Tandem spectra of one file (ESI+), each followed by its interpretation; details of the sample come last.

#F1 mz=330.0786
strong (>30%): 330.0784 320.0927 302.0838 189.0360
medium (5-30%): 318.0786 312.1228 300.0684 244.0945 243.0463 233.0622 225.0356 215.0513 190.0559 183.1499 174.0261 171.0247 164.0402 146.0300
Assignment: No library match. Formula: undetermined. Mass differences fit CO to 302.0838, CH2O to 300.0684. Observed at 32 s.

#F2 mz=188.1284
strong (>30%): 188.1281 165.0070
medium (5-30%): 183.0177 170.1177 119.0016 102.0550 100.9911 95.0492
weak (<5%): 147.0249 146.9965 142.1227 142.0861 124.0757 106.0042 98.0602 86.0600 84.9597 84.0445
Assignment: Ion C9H18NO3+, likely [M+H]+ of C9H17NO3; structure open. Observed at 35 s.

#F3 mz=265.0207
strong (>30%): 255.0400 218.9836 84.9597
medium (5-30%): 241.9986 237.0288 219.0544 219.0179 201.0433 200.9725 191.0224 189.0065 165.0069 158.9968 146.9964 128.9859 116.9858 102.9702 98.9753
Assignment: Probably not a sample metabolite as such: calcium adduct ion, CaC11H13O3S+. Observed at 40 s.

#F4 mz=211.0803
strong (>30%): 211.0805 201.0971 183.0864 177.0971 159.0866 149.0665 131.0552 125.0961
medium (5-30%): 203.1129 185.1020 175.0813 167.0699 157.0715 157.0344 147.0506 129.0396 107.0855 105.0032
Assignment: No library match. Formula: undetermined. Mass differences fit CO to 183.0864. Fragments with one fitting formula: 125.0961 C8H13O+, 107.0855 C8H11+. Observed at 53 s.

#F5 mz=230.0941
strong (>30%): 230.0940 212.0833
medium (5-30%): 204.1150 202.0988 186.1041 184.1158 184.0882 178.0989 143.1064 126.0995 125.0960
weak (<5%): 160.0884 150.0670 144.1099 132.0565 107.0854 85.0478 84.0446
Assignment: Tentative composition C12H17KNO+. Another ion of the same compound would help confirm this. Observed at 54 s.
Assigned peaks: 84.0446: C4H6NO+; 107.0854: C8H11+; 125.0960: C8H13O+; 150.0670: C7H13KN+ (loss of C5H4O); 202.0988: C11H17KN+ (loss of CO); 212.0833: C12H15KN+ (loss of H2O); 230.0940: C12H17KNO+ (precursor)

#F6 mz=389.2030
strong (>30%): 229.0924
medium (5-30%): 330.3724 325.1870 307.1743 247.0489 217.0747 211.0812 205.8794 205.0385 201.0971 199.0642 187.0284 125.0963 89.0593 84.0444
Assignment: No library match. Ranked ion formulas (unconfirmed): C16H29N4O7+ (score 0.21, explains 57%). Mass differences fit CH2O2 + H2O to 325.1870. Fragments with one fitting formula: 125.0963 C8H13O+, 89.0593 C4H9O2+, 84.0444 C4H6NO+. Observed at 54 s.

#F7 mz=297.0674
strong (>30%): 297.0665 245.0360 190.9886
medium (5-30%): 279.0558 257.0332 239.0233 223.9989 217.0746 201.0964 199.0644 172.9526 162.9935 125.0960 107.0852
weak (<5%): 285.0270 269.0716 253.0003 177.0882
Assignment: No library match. Formula: undetermined. Mass differences fit H2O to 279.0558. Observed at 54 s.

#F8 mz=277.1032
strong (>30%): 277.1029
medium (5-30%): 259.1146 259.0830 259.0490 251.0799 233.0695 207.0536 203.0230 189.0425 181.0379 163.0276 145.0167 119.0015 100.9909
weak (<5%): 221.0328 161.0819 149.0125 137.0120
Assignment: Probably not a sample metabolite as such: calcium adduct ion, CaC7H22N2O5Na+. Observed at 55 s.

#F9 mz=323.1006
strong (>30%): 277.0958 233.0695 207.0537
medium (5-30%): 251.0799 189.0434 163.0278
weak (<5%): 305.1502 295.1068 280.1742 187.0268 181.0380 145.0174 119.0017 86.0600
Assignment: Reads as metal adduct ion. Observed at 58 s.

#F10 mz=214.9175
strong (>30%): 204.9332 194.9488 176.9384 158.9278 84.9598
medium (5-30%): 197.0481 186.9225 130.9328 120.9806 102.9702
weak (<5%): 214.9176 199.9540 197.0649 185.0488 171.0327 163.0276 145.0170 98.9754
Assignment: Reads as inorganic or metal-containing ion. Observed at 67 s.

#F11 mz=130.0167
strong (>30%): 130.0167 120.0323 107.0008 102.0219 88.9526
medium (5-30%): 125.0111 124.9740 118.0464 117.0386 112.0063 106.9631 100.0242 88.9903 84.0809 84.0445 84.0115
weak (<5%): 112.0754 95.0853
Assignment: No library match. Formula: undetermined. Mass differences fit H2O to 112.0063, CO to 102.0219, CH2O2 to 84.0115. Observed at 70 s.

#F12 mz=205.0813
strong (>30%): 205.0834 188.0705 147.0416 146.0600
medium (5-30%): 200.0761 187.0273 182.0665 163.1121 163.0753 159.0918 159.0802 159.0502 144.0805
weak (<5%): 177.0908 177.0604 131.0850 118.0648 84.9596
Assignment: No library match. Formula: undetermined. Fragments with one fitting formula: 159.0918 C10H11N2+. Observed at 70 s.

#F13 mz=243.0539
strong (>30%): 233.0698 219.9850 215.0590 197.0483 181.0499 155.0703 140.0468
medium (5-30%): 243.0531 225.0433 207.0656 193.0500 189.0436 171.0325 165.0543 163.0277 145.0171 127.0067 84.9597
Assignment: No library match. Ranked ion formulas (unconfirmed): C10H12ClN2O3+ (score 0.09, explains 59%). Mass differences fit H2O to 225.0433, CO to 215.0590, CH2O2 to 197.0483. Fragments with one fitting formula: 155.0703 C8H11O3+. Observed at 72 s.

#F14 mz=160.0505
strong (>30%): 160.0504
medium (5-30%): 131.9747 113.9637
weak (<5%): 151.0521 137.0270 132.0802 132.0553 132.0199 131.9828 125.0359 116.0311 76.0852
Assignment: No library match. Formula: undetermined. Mass differences fit CO to 132.0553, C2H4 to 132.0199. Fragments with one fitting formula: 132.0553 C7H6N3+. Observed at 74 s.

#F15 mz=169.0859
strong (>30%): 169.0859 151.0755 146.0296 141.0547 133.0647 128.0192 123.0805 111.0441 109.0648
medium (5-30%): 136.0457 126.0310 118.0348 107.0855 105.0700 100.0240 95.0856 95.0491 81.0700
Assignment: Ion C9H13O3+, likely [M+H]+ of C9H12O3; structure open. Observed at 74 s.
Assigned peaks: 81.0700: C6H9+ (loss of C3H4O3); 95.0491: C6H7O+ (loss of C3H6O2); 95.0856: C7H11+ (loss of C2H2O3); 105.0700: C8H9+ (loss of CH2O2 + H2O); 107.0855: C8H11+ (loss of CH2O3); 109.0648: C7H9O+ (loss of C2H4O2); 111.0441: C6H7O2+ (loss of C3H6O); 123.0805: C8H11O+ (loss of CH2O2); 126.0310: C6H6O3+•; 133.0647: C9H9O+ (loss of 2 H2O); 141.0547: C7H9O3+ (loss of C2H4); 151.0755: C9H11O2+ (loss of H2O); 169.0859: C9H13O3+ (precursor)
Structure candidates for C9H12O3 [M+H]+, most likely first: Epoxyoxophorone, CC1(C)CC(=O)C2OC2(C)C1=O (0.17); 3-methyl-2-(3-oxobutyl)-2H-furan-5-one, CC(=O)CCC1OC(=O)C=C1C (0.05); 3-methyl-4,7-dioxooct-2-enal, CC(=O)CCC(=O)C(C)=CC=O (0.04); other (0.74)

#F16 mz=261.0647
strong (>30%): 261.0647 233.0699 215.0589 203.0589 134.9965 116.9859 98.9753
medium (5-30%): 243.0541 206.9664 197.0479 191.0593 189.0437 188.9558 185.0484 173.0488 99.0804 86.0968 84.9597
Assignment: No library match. Formula: undetermined. Mass differences fit H2O to 243.0541, CO to 233.0699, CH2O2 to 215.0589. Fragments with one fitting formula: 99.0804 C6H11O+, 86.0968 C5H12N+. Observed at 77 s.

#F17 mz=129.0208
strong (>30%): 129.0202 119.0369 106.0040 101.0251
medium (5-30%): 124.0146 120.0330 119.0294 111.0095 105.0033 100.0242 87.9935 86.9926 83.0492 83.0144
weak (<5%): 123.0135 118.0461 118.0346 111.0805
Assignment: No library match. Formula: undetermined. Mass differences fit H2O to 111.0095, CO to 101.0251, CH2O2 to 83.0144. Observed at 81 s.

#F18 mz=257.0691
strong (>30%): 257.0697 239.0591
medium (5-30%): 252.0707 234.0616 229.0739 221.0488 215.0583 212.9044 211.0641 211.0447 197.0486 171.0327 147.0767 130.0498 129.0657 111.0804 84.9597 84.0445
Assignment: Reads as metal adduct ion. Observed at 88 s.

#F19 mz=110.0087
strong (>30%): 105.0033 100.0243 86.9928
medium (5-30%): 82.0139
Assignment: Probably not a sample metabolite as such: magnesium adduct ion, MgC3H4NO2+. Observed at 91 s.

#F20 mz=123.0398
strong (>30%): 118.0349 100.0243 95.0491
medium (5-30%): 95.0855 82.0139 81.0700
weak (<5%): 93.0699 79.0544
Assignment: Probably not a sample metabolite as such: magnesium adduct ion, MgC4H7N2O+. Observed at 108 s.

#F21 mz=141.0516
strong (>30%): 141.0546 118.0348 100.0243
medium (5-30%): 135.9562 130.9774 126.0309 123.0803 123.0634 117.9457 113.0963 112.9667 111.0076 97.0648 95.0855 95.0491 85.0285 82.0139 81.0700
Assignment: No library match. Formula: undetermined. Fragments with one fitting formula: 85.0285 C4H5O2+. Observed at 108 s.

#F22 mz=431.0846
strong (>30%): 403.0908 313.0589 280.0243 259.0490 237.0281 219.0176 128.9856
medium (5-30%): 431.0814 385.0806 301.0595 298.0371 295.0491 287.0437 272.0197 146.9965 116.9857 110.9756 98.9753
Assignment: Reads as metal adduct ion. Observed at 111 s.

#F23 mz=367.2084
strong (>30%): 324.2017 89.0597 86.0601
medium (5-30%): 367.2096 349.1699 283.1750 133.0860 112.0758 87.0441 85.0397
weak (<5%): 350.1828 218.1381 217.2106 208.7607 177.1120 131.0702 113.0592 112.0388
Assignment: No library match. Ranked ion formulas (unconfirmed): C15H31N2O8+ (score 0.09, explains 82%). Mass differences fit HNCO to 324.2017. Fragments with one fitting formula: 112.0758 C6H10NO+, 89.0597 C4H9O2+, 87.0441 C4H7O2+, 86.0601 C4H8NO+, 85.0397 C3H5N2O+. Observed at 122 s.

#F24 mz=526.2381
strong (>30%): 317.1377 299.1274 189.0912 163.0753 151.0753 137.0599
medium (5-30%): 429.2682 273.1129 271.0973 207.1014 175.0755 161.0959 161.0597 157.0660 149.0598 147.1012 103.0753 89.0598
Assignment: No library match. Formula: undetermined. Fragments with one fitting formula: 147.1012 C7H15O3+, 137.0599 C8H9O2+, 103.0753 C5H11O2+, 89.0598 C4H9O2+. Observed at 159 s.

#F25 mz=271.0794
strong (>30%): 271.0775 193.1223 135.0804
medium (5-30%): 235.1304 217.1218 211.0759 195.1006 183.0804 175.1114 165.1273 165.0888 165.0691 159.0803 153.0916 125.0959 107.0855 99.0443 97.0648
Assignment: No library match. Formula: undetermined. Fragments with one fitting formula: 135.0804 C9H11O+, 125.0959 C8H13O+, 107.0855 C8H11+, 99.0443 C5H7O2+, 97.0648 C6H9O+. Observed at 165 s.

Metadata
Source given for the study: Homo sapiens
Mass spectrometer: Q Exactive
This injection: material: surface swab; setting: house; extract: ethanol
Dataset: Homechem LCMS data
MassIVE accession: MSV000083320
